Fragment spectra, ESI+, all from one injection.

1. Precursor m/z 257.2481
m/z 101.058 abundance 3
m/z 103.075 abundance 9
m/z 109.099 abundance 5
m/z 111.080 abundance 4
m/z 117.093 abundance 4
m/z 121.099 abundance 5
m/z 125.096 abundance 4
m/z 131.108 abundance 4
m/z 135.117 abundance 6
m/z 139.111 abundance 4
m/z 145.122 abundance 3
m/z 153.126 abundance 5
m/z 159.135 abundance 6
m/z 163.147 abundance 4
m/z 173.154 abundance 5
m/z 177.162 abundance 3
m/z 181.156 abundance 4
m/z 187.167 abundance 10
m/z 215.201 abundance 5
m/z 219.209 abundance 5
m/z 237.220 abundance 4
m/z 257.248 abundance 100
Ion formula C16H33O2+; adduct and structure open. A better scan would help confirm this. Elutes at 8.7 min.

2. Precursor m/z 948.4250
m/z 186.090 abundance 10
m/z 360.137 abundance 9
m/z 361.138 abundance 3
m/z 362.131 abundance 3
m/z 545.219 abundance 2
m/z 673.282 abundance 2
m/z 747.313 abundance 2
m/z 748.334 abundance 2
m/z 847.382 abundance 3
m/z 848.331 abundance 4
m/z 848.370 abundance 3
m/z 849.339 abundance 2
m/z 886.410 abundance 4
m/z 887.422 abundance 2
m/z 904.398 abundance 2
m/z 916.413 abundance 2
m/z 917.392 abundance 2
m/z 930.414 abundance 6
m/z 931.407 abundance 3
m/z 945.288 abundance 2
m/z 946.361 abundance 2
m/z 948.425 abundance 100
[M+Na]+ of C44H71N5O10S3; a weak lead is Hoiamide A, CCCC(C)C(O)C(C)C1OC(=O)C(C(C)O)NC(=O)C(C(C)C)OC(=O)C(C)C(O)C(C(C)CC)NC(=O)C2(C)CSC(=N2)C2(C)CSC(=N2)c2csc(n2)CC(OC)C1C or something close to it. Another ion of the same compound would help confirm this. Elutes at 8.0 min.
Fragment ions: m/z 948.425 C44H71N5NaO10S3+ precursor; m/z 930.414 C44H69N5NaO9S3+ (H2O lost)

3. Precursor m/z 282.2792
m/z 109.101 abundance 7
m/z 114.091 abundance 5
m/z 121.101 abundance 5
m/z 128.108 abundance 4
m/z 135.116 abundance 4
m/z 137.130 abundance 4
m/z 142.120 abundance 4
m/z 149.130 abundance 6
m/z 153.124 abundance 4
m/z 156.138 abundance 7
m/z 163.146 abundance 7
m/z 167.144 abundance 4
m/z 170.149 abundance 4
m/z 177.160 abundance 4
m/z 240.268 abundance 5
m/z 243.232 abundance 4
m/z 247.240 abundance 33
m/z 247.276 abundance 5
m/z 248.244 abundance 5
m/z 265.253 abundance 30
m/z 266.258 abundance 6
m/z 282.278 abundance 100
Tentatively the lipid FA 18:1 amide (C18H35NO, [M+H]+). Elutes at 7.9 min.
Fragment ions: m/z 282.278 C18H36NO+ precursor; m/z 265.253 C18H33O+ (NH3 lost); m/z 247.240 C18H31+ (H2O + NH3 lost); m/z 240.268 C16H34N+ (C2H2O lost); m/z 156.138 C9H18NO+; m/z 121.101 C9H13+; m/z 114.091 C6H12NO+; m/z 109.101 C8H13+

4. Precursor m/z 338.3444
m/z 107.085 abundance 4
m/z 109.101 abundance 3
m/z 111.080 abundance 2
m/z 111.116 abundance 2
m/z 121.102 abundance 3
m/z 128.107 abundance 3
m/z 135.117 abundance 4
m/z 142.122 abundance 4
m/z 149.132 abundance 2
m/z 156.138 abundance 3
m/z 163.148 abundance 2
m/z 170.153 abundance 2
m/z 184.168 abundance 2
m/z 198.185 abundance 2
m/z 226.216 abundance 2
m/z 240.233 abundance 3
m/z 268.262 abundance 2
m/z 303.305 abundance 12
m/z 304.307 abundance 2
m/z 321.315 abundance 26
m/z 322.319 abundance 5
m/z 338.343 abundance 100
Tentatively the lipid FA 22:1 amide (C22H43NO, [M+H]+). A better scan would help confirm this. Elutes at 10.1 min.
Fragment ions: m/z 338.343 C22H44NO+ precursor; m/z 321.315 C22H41O+ (NH3 lost); m/z 303.305 C22H39+ (H2O + NH3 lost); m/z 268.262 C17H34NO+ (C5H10 lost); m/z 240.233 C15H30NO+ (C7H14 lost); m/z 226.216 C14H28NO+; m/z 198.185 C12H24NO+; m/z 184.168 C11H22NO+; m/z 163.148 C12H19+; m/z 156.138 C9H18NO+; m/z 149.132 C11H17+; m/z 142.122 C8H16NO+; m/z 135.117 C10H15+; m/z 128.107 C7H14NO+; m/z 121.102 C9H13+; m/z 111.116 C8H15+; m/z 111.080 C7H11O+; m/z 109.101 C8H13+; m/z 107.085 C8H11+

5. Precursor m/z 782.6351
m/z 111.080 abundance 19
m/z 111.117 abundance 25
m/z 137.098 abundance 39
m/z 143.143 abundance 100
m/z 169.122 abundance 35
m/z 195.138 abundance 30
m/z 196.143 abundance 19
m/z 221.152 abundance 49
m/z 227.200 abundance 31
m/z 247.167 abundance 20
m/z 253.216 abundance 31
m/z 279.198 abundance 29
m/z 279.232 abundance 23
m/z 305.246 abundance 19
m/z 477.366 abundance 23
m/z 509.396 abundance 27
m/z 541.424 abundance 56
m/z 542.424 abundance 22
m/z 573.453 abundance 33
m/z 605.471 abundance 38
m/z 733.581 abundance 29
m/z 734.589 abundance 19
Low-mass fragments fit 143.143 C9H19O+, 111.117 C8H15+. Elutes at 9.0 min.

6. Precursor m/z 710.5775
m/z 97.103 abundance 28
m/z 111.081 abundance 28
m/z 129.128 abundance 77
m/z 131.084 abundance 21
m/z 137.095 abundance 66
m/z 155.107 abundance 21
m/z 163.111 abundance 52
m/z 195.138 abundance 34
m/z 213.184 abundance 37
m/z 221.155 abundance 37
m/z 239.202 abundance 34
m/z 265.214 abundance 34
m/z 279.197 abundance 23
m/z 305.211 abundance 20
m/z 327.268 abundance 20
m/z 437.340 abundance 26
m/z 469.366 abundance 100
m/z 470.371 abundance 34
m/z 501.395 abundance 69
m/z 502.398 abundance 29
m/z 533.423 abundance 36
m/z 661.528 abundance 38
Low-mass fragments fit 155.107 C9H15O2+. Elutes at 8.2 min.

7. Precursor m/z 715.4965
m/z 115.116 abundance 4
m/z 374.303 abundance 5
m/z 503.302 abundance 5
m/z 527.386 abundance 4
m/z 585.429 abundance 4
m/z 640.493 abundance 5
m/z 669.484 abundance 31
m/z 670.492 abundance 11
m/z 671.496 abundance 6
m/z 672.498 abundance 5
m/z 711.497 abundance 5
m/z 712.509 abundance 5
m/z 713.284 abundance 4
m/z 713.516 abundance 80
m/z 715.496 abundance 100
Ion formula probably C44H68NaO6+. A better scan would help confirm this. Elutes at 7.5 min.

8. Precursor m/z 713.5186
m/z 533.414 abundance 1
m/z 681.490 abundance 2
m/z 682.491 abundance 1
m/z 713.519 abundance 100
Ion formula probably C46H70N2O2P+. Elutes at 8.3 min.

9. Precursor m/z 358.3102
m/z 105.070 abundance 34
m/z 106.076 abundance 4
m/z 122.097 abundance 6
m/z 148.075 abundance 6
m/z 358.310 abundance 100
C24H40NO+; most likely C24H39NO as [M+H]+. No structure assigned. Elutes at 8.7 min.
Fragment ions: m/z 358.310 C24H40NO+ precursor; m/z 148.075 C9H10NO+; m/z 122.097 C8H12N+; m/z 105.070 C8H9+

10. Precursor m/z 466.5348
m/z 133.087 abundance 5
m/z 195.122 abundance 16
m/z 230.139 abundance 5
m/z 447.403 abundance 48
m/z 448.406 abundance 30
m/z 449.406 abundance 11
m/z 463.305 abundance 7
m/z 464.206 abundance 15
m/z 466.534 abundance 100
Ion formula probably C32H68N+. A better scan would help confirm this. Some main peaks are unassigned, so the spectrum may be mixed. Elutes at 10.3 min.

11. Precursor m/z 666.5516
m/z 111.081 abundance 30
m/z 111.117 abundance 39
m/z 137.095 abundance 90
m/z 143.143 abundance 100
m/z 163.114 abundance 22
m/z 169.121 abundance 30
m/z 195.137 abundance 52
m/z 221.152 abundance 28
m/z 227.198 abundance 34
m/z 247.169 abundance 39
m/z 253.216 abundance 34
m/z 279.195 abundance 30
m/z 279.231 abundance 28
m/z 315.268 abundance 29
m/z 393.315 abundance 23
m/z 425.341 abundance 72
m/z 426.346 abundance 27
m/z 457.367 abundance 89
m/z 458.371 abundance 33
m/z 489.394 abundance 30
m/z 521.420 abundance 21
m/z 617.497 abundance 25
Low-mass fragments fit 111.117 C8H15+. Elutes at 8.7 min.

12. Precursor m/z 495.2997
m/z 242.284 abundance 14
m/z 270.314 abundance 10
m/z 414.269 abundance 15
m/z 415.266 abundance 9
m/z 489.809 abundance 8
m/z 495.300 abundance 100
Ion formula probably C33H39N2O2+. A better scan would help confirm this. Elutes at 10.0 min.

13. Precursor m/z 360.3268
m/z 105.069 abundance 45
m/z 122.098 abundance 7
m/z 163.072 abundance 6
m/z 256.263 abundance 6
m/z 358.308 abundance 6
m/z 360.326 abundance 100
Likely C16 0 N-Acyl 2-phenylethylamine, CCCCCCCCCCCCCCCC(=O)NCCc1ccccc1 or a close isomer (C24H41NO, [M+H]+). Class: Fatty Acyls. Elutes at 9.4 min.
Candidates for C24H41NO [M+H]+, with the chance of each: C16 0 N-Acyl 2-phenylethylamine, CCCCCCCCCCCCCCCC(=O)NCCc1ccccc1, p=0.43; not listed, p=0.57
Fragment ions: m/z 360.326 C24H42NO+ precursor; m/z 256.263 C16H34NO+; m/z 105.069 C8H9+

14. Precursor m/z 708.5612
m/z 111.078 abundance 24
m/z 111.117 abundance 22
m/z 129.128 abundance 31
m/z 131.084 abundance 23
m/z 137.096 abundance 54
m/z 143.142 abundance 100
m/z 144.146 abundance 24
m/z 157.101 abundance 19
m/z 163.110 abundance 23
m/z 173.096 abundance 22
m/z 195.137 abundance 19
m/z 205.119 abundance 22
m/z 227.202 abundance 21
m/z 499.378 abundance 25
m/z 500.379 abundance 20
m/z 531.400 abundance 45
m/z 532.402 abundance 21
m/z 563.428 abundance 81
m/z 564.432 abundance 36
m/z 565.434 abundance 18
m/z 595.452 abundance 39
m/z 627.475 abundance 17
Low-mass fragments fit 157.101 C12H13+, 129.128 C8H17O+, 111.117 C8H15+. Elutes at 8.4 min.

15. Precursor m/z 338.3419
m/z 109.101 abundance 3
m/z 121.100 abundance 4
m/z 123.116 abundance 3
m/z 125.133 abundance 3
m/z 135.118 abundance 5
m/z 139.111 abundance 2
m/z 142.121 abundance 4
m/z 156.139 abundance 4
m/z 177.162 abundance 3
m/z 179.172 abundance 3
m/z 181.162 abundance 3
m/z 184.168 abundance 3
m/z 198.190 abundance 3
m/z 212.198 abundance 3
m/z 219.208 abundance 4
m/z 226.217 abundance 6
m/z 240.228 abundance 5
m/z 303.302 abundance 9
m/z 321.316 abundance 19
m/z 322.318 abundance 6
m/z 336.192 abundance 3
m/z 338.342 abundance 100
C22H44NO+; most likely C22H43NO as [M+H]+. No structure assigned. Elutes at 10.0 min.

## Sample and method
Species: Cyanobacteria
Mass spectrometer: maXis
Title: Cyanobacteria Plate 32 33 34
